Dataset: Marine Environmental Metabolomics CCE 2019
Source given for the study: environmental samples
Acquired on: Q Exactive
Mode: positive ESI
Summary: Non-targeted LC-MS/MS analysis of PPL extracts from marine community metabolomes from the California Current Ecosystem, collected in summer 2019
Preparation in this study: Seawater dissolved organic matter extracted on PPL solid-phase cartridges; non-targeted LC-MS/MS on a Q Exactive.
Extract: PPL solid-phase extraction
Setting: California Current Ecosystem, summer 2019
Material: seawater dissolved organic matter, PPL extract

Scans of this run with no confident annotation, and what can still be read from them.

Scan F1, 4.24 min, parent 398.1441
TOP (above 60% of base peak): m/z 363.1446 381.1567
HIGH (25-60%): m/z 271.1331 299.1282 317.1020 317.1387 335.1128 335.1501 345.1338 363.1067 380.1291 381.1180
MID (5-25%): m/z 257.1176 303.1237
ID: Ion formula C18H24NO9+; adduct and structure open.

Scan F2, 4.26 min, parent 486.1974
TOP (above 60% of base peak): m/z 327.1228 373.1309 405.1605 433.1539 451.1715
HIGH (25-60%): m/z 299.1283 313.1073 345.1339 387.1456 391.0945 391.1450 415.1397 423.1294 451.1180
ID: Ion formula C22H32NO11+; adduct and structure open.

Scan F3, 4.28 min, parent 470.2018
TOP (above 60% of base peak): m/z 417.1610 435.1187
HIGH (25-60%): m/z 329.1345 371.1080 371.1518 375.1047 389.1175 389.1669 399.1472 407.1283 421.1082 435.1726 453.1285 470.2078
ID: Ion formula C22H32NO10+; adduct and structure open. This scan alone may not settle the call.

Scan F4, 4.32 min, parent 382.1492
TOP (above 60% of base peak): m/z 347.1124 347.1501 364.1408 [C18H22NO7+ (H2O lost)] 365.1245 [C18H21O8+ (NH3 lost)] 365.1618 382.1511 [precursor]
HIGH (25-60%): m/z 301.1074 [C17H17O5+ (CH7NO3 lost)] 301.1435 304.1196 [C16H18NO5+ (C2H6O3 lost)] 319.1183 [C17H19O6+ (CH5NO2 lost)] 319.1550 322.1299 [C16H20NO6+ (C2H4O2 lost)] 329.1382 350.1213
ID: Ion formula C18H24NO8+; adduct and structure open.

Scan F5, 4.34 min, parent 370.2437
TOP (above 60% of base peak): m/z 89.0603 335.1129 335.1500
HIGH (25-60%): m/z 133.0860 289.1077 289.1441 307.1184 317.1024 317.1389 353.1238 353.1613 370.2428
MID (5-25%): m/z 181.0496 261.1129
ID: C16H36NO8+; most likely C16H32O8 as [M+NH4]+. No structure assigned. Some main peaks are unassigned, so the spectrum may be mixed.

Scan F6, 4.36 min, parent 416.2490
TOP (above 60% of base peak): m/z 117.0549 [C5H9O3+]
HIGH (25-60%): m/z 89.0603 [C4H9O2+]
MID (5-25%): m/z 133.0861 [C6H13O3+] 161.0810 [C7H13O4+] 177.1124 [C8H17O4+] 335.1111 335.1483 353.1216 363.1051 363.1429 381.1161 381.1538 399.2209
LOW (below 5%): m/z 317.1374
ID: [M+NH4]+ of C17H34O10; a weak lead is COC(=O)COCCOCCOCCOCCOCCOCCOCCO or something close to it.
Chance of each structure for C17H34O10 [M+NH4]+: COC(=O)COCCOCCOCCOCCOCCOCCOCCO, p=38%; other, p=62%

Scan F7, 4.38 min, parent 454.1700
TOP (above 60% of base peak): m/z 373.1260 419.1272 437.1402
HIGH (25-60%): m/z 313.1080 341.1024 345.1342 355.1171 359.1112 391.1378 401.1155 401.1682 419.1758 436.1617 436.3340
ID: Best ion formula, uncertain: C21H28NO10+.

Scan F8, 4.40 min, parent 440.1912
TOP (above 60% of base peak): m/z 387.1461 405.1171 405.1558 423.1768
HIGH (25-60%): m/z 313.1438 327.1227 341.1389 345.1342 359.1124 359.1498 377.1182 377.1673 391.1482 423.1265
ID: C21H30NO9+; most likely C21H26O9 as [M+NH4]+. No structure assigned.

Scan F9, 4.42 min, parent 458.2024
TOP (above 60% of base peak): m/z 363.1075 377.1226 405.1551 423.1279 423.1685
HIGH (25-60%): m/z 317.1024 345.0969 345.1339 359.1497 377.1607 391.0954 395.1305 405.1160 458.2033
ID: C21H32NO10+; most likely C21H28O10 as [M+NH4]+. No structure assigned.

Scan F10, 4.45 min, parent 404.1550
TOP (above 60% of base peak): m/z 309.0972 [C15H17O7+ (C2H9NO3 lost)] 323.1128 [C16H19O7+ (CH7NO3 lost)] 341.1233 [C16H21O8+ (CH5NO2 lost)] 351.1076 [C17H19O8+ (2 H2O + NH3 lost)] 369.1175
HIGH (25-60%): m/z 263.0919 [C14H15O5+ (C3H11NO5 lost)] 277.1077 [C15H17O5+ (C2H9NO5 lost)] 291.0865 [C15H15O6+ (C2H11NO4 lost)] 305.1020 [C16H17O6+ (CH9NO4 lost)] 323.1493 337.0917 351.1444 355.1023 369.1551
ID: C17H26NO10+; most likely C17H22O10 as [M+NH4]+. No structure assigned.

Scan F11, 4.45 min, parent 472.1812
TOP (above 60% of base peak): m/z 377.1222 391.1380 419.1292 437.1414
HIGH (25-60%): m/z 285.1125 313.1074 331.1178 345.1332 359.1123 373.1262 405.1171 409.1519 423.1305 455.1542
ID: C21H30NO11+; most likely C21H26O11 as [M+NH4]+. No structure assigned.

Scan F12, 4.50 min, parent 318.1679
TOP (above 60% of base peak): m/z 89.0603 [C4H9O2+] 107.0263 [C4H8ClO+] 133.0861 [C6H13O3+ (C6H16ClNO3 lost)] 301.1417 [C12H26ClO6+ (NH3 lost)] 318.1699 [precursor]
HIGH (25-60%): m/z 151.0522 [C6H12ClO2+ (C6H17NO4 lost)] 195.0786
MID (5-25%): m/z 177.1126 223.0966 237.1121 255.1224 265.1067 283.1172 300.1957
ID: Tentatively OCCOCCOCCOCCOCCOCCCl (C12H25ClO6, [M+NH4]+).
Chance of each structure for C12H25ClO6 [M+NH4]+: OCCOCCOCCOCCOCCOCCCl, p=56%; other, p=44%

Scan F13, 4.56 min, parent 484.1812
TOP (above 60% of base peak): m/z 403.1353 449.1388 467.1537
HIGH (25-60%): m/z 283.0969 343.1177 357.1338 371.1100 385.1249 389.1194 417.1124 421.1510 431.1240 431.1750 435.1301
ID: Best ion formula, uncertain: C22H30NO11+.

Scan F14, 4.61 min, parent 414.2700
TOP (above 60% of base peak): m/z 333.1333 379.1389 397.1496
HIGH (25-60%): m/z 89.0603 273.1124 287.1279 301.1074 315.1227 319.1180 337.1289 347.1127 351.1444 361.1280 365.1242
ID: Ion formula C18H40NO9+; adduct and structure open. This scan alone may not settle the call. Some main peaks are unassigned, so the spectrum may be mixed.

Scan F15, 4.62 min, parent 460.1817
TOP (above 60% of base peak): m/z 347.1132 [C18H19O7+ (C2H11NO4 lost)] 365.1240 [C18H21O8+ (C2H9NO3 lost)] 379.1392 [C19H23O8+ (CH7NO3 lost)] 397.1520 407.1297 425.1417
HIGH (25-60%): m/z 89.0603 [C4H9O2+] 117.0550 [C5H9O3+] 287.0920 301.1074 [C17H17O5+ (C3H13NO6 lost)] 319.1181 [C17H19O6+ (C3H11NO5 lost)] 329.1024 [C18H17O6+ (C2H13NO5 lost)] 361.1285 [C19H21O7+ (CH9NO4 lost)] 393.1180 [C19H21O9+ (CH9NO2 lost)]
ID: C20H30NO11+; most likely C20H26O11 as [M+NH4]+. No structure assigned.

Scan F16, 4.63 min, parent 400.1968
TOP (above 60% of base peak): m/z 337.1284 [C17H21O7+ (C2H9NO lost)] 365.1234 383.1338
HIGH (25-60%): m/z 259.0970 273.1126 [C16H17O4+ (C3H13NO4 lost)] 287.0918 [C16H15O5+ (C3H15NO3 lost)] 305.1022 [C16H17O6+ (C3H13NO2 lost)] 319.1179 [C17H19O6+ (C2H11NO2 lost)] 319.1544 [C18H23O5+ (CH7NO3 lost)] 333.0970 347.1122 347.1500 [C19H23O6+ (2 H2O + NH3 lost)] 351.1084 365.1605 [C19H25O7+ (H2O + NH3 lost)]
ID: C19H30NO8+; most likely C19H26O8 as [M+NH4]+. No structure assigned.

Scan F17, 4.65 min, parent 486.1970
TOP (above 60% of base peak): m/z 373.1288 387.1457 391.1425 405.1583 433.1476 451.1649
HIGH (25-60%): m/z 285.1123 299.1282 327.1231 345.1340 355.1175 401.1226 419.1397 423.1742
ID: Ion formula C22H32NO11+; adduct and structure open.

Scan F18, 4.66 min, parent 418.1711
TOP (above 60% of base peak): m/z 305.1023 [C16H17O6+ (C2H11NO4 lost)] 323.1133 [C16H19O7+ (C2H9NO3 lost)] 337.1285 [C17H21O7+ (CH7NO3 lost)] 365.1235 [C18H21O8+ (2 H2O + NH3 lost)] 383.1322
HIGH (25-60%): m/z 259.0966 [C15H15O4+ (C3H13NO6 lost)] 263.0923 277.1077 [C15H17O5+ (C3H11NO5 lost)] 291.0869 [C15H15O6+ (C3H13NO4 lost)] 291.1232 [C16H19O5+ (C2H9NO5 lost)] 319.1180 [C17H19O6+ (CH9NO4 lost)] 351.1078 [C17H19O8+ (CH9NO2 lost)] 355.1391 [C17H23O8+ (CH5NO2 lost)] 369.1164
ID: C18H28NO10+; most likely C18H24O10 as [M+NH4]+. No structure assigned.

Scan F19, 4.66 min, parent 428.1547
TOP (above 60% of base peak): m/z 347.1501 375.1447 393.1171 393.1558
HIGH (25-60%): m/z 287.1284 [C17H19O4+ (C2H7NO6 lost)] 315.1233 [C18H19O5+ (CH7NO5 lost)] 329.1389 333.1342 [C18H21O6+ (CH5NO4 lost)] 347.1124 361.1297 365.1233 [C18H21O8+ (CH5NO2 lost)] 365.1608 411.1282 411.1764
ID: C19H26NO10+; most likely C19H22O10 as [M+NH4]+. No structure assigned.

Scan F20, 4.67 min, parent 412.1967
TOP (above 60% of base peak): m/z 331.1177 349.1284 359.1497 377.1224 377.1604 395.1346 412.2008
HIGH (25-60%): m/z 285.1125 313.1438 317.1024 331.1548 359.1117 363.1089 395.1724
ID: Losses from the precursor: NH3 to 395.1724, H2O + NH3 to 377.1604.

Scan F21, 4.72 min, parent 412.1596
TOP (above 60% of base peak): m/z 349.1287 [C18H21O7+ (CH5NO2 lost)] 359.1498 377.1227 377.1609 395.1345 [C19H23O9+ (NH3 lost)] 395.1722
HIGH (25-60%): m/z 299.1282 [C18H19O4+ (CH7NO5 lost)] 313.1440 317.1028 [C17H17O6+ (C2H9NO3 lost)] 317.1392 [C18H21O5+ (CH5NO4 lost)] 331.1177 [C18H19O6+ (CH7NO3 lost)] 331.1550 359.1119 394.1450
ID: C19H26NO9+; most likely C19H22O9 as [M+NH4]+. No structure assigned.

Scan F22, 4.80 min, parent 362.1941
TOP (above 60% of base peak): m/z 89.0603 [C4H9O2+] 107.0262 [C4H8ClO+] 133.0860 [C6H13O3+] 151.0521 [C6H12ClO2+]
HIGH (25-60%): m/z 195.0785 [C8H16ClO3+ (C6H17NO4 lost)] 345.1681 [C14H30ClO7+ (NH3 lost)]
MID (5-25%): m/z 177.1123 [C8H17O4+ (C6H16ClNO3 lost)] 267.0865 299.1119 327.1062 344.1508 362.1951 [precursor]
LOW (below 5%): m/z 309.1325 327.1434
ID: Tentatively OCCOCCOCCOCCOCCOCCOCCCl (C14H29ClO7, [M+NH4]+). Likely class: Organooxygen compounds.
Chance of each structure for C14H29ClO7 [M+NH4]+: OCCOCCOCCOCCOCCOCCOCCCl, p=61%; other, p=39%

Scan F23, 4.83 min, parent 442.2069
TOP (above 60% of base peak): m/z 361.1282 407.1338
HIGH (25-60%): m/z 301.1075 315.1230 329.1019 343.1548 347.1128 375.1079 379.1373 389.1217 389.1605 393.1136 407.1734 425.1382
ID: C21H32NO9+; most likely C21H28O9 as [M+NH4]+. No structure assigned.

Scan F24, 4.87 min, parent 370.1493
TOP (above 60% of base peak): m/z 317.1386 335.1124 335.1495 353.1230 [C17H21O8+ (NH3 lost)] 353.1604
HIGH (25-60%): m/z 229.1224 [C15H17O2+ (C2H7NO6 lost)] 271.1332 275.0920 [C15H15O5+ (C2H9NO3 lost)] 289.1075 [C16H17O5+ (CH7NO3 lost)] 289.1438 307.1179 [C16H19O6+ (CH5NO2 lost)] 307.1545 321.0974 [C16H17O7+ (CH7NO lost)] 338.1241 [C16H20NO7+ (CH4O lost)]
ID: Ion formula C17H24NO8+; adduct and structure open.

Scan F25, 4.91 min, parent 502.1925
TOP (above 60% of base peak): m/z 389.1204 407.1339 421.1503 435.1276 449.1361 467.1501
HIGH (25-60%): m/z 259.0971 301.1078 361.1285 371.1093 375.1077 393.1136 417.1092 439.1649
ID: Ion formula C22H32NO12+; adduct and structure open.

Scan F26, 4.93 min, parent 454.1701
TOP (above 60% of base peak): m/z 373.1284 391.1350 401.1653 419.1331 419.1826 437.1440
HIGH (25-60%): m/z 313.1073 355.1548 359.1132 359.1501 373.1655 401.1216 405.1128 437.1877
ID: Best ion formula, uncertain: C21H28NO10+.

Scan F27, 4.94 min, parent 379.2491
TOP (above 60% of base peak): m/z 89.0603 133.0861
MID (5-25%): m/z 80.0551 87.0447 [C4H7O2+] 102.0681 177.1123 241.1222 255.1013 315.1245 315.1603 347.1216 347.1604 361.1322 361.1698
ID: Best ion formula, uncertain: C22H35O5+.

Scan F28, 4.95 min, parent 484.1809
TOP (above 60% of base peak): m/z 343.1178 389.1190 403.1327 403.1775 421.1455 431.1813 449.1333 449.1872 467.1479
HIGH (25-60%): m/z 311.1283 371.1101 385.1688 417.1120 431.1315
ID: Best ion formula, uncertain: C22H30NO11+. This scan alone may not settle the call.

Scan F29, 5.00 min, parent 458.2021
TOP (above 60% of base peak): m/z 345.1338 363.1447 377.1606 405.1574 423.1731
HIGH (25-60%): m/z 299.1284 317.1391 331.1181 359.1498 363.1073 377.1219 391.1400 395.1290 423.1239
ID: C21H32NO10+; most likely C21H28O10 as [M+NH4]+. No structure assigned.
